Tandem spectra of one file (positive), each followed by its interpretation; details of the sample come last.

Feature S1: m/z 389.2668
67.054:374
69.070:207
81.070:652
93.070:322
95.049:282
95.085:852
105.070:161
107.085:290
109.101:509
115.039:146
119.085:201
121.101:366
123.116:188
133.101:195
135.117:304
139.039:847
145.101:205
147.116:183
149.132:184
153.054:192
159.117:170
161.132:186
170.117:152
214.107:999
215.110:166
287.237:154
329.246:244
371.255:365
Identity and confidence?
Neutral losses: C2H4O2 to 329.246. Small ions: 170.117 C9H16NO2+, 161.132 C12H17+, 159.117 C12H15+, 153.054 C8H9O3+, 149.132 C11H17+, 147.116 C11H15+, 145.101 C11H13+, 139.039 C7H7O3+, 135.117 C10H15+, 133.101 C10H13+, 123.116 C9H15+, 119.085 C9H11+, 115.039 C5H7O3+, 109.101 C8H13+, 107.085 C8H11+, 105.070 C8H9+, 95.085 C7H11+, 95.049 C6H7O+, 93.070 C7H9+, 81.070 C6H9+, 69.070 C5H9+, 67.054 C5H7+. Formula: undetermined. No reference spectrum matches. Observed at 388 s.

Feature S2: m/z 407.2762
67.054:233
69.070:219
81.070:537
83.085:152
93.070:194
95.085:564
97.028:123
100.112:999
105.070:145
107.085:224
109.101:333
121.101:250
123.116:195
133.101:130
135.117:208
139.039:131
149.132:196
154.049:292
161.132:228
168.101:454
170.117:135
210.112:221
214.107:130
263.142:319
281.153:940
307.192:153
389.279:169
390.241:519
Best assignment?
Small ions: 170.117 C9H16NO2+, 161.132 C12H17+, 154.049 C7H8NO3+, 149.132 C11H17+, 139.039 C7H7O3+, 135.117 C10H15+, 133.101 C10H13+, 123.116 C9H15+, 109.101 C8H13+, 107.085 C8H11+, 105.070 C8H9+, 100.112 C6H14N+, 97.028 C5H5O2+, 95.085 C7H11+, 93.070 C7H9+, 83.085 C6H11+, 81.070 C6H9+, 69.070 C5H9+, 67.054 C5H7+. Formula: undetermined. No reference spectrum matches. Observed at 389 s.

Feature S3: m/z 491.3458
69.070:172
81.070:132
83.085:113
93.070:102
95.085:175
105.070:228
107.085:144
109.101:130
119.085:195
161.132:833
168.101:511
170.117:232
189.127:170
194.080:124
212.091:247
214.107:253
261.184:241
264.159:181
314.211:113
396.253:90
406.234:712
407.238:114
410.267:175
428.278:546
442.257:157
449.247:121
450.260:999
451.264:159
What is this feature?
Ion formula probably C28H47N2O5+. A better scan would help confirm this. Observed at 388 s.
Peak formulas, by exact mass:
428.278 C26H38NO4+ loss of C2H9NO
410.267 C26H36NO3+ loss of C2H11NO2
396.253 C25H34NO3+ loss of C3H13NO2
314.211 C20H28NO2+ loss of C8H19NO3
264.159 C15H22NO3+
261.184 C17H25O2+
214.107 C10H16NO4+
212.091 C10H14NO4+
194.080 C10H12NO3+
189.127 C13H17O+
170.117 C9H16NO2+
168.101 C9H14NO2+
161.132 C12H17+
119.085 C9H11+
109.101 C8H13+
107.085 C8H11+
105.070 C8H9+
95.085 C7H11+
93.070 C7H9+
83.085 C6H11+
81.070 C6H9+
69.070 C5H9+

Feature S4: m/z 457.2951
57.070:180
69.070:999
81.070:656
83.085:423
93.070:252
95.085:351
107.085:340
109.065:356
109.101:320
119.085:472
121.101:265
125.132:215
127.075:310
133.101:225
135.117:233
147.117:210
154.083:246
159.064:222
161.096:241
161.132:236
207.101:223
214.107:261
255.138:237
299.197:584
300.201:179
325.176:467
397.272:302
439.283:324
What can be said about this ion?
Ion formula probably C28H41O5+. A better scan would help confirm this. Observed at 390 s.
Peak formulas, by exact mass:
439.283 C28H39O4+ loss of H2O
397.272 C26H37O3+ loss of C2H4O2
255.138 C17H19O2+
207.101 C12H15O3+
161.132 C12H17+
161.096 C11H13O+
159.064 C7H11O4+
147.117 C11H15+
135.117 C10H15+
133.101 C10H13+
127.075 C7H11O2+
125.132 C9H17+
119.085 C9H11+
109.101 C8H13+
109.065 C7H9O+
107.085 C8H11+
95.085 C7H11+
93.070 C7H9+
83.085 C6H11+
81.070 C6H9+
69.070 C5H9+
57.070 C4H9+

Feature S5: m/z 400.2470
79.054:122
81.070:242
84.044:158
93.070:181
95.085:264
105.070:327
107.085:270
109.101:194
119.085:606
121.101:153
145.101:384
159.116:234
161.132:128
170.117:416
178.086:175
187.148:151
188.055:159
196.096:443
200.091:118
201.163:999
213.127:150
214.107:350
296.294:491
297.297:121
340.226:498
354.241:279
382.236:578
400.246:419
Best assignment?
Likely formula C24H33NO4 ([M+H]+, ion C24H34NO4+). Observed at 390 s.
Structure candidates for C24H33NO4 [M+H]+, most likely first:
CC=CC=CC1C=CC2CC(C)CCC2C1(C)C(=O)C1C(=O)NC(C(C)O)C1=O: 26%
CC=CC=CC1C=CC2CC(C)CCC2C1(C)C(O)=C1C(=O)C(CO)N(C)C1=O: 13%
something else: 61%
Peak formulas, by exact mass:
400.246 C24H34NO4+ precursor
382.236 C24H32NO3+ loss of H2O
354.241 C23H32NO2+ loss of CH2O2
340.226 C22H30NO2+ loss of C2H4O2
214.107 C10H16NO4+ loss of C14H18
213.127 C15H17O+ loss of C9H17NO3
201.163 C15H21+ loss of C9H13NO4
200.091 C9H14NO4+
196.096 C10H14NO3+
187.148 C14H19+
178.086 C10H12NO2+
170.117 C9H16NO2+
161.132 C12H17+
159.116 C12H15+
145.101 C11H13+
119.085 C9H11+
109.101 C8H13+
107.085 C8H11+
105.070 C8H9+
95.085 C7H11+
93.070 C7H9+
84.044 C4H6NO+
81.070 C6H9+
79.054 C6H7+

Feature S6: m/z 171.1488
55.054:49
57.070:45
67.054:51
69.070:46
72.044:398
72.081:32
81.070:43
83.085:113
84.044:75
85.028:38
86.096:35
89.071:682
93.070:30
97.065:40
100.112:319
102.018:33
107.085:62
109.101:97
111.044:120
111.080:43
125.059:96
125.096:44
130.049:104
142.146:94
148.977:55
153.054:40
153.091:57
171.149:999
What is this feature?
Likely formula C9H18N2O ([M+H]+, ion C9H19N2O+). Observed at 390 s.
Peak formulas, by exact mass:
171.149 C9H19N2O+ precursor
125.096 C8H13O+ loss of CH6N2
111.080 C7H11O+ loss of C2H8N2
109.101 C8H13+ loss of CH6N2O
107.085 C8H11+ loss of CH8N2O
100.112 C6H14N+ loss of C3H5NO
97.065 C6H9O+ loss of C3H10N2
93.070 C7H9+ loss of C2H10N2O
89.071 C3H9N2O+ loss of C6H10
86.096 C5H12N+ loss of C4H7NO
84.044 C4H6NO+ loss of C5H13N
83.085 C6H11+ loss of C3H8N2O
81.070 C6H9+ loss of C3H10N2O
72.081 C4H10N+ loss of C5H9NO
72.044 C3H6NO+ loss of C6H13N
69.070 C5H9+ loss of C4H10N2O
67.054 C5H7+ loss of C4H12N2O
57.070 C4H9+ loss of C5H10N2O
55.054 C4H7+ loss of C5H12N2O

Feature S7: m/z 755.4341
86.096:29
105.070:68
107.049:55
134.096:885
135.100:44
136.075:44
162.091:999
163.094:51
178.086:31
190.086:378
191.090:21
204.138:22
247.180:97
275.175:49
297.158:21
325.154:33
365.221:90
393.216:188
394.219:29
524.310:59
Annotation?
Small ions: 134.096 C9H12N+, 107.049 C7H7O+, 105.070 C8H9+. Formula: undetermined. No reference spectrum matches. Observed at 390 s.

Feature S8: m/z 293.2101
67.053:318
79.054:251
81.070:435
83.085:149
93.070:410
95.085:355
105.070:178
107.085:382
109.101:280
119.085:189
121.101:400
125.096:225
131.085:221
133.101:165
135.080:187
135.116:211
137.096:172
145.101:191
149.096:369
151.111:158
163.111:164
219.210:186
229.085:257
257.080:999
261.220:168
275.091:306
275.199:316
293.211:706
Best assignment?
Composition C18H29O3+; not identified further. Observed at 388 s.
Peak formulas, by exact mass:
293.211 C18H29O3+ precursor
275.199 C18H27O2+ loss of H2O
219.210 C16H27+ loss of C2H2O3
163.111 C11H15O+ loss of C7H14O2
151.111 C10H15O+ loss of C8H14O2
149.096 C10H13O+ loss of C8H16O2
145.101 C11H13+ loss of C7H16O3
137.096 C9H13O+ loss of C9H16O2
135.116 C10H15+ loss of C8H14O3
135.080 C9H11O+ loss of C9H18O2
133.101 C10H13+ loss of C8H16O3
131.085 C10H11+ loss of C8H18O3
125.096 C8H13O+ loss of C10H16O2
119.085 C9H11+ loss of C9H18O3
109.101 C8H13+ loss of C10H16O3
107.085 C8H11+ loss of C10H18O3
105.070 C8H9+ loss of C10H20O3
95.085 C7H11+ loss of C11H18O3
93.070 C7H9+
83.085 C6H11+
81.070 C6H9+
79.054 C6H7+
67.053 C5H7+

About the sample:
Organism: Alternaria
Instrument: Q Exactive
Study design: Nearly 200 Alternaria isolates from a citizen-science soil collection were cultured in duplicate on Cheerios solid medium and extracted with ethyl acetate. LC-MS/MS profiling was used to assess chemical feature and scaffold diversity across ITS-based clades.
Extract: ethyl acetate
Material: fungal culture extract
Time: 3 weeks
Method: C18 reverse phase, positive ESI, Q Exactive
Title: Chemical and Genetic Fungal Diversity
Keywords: LCMS, ALTERNARIA
Accession: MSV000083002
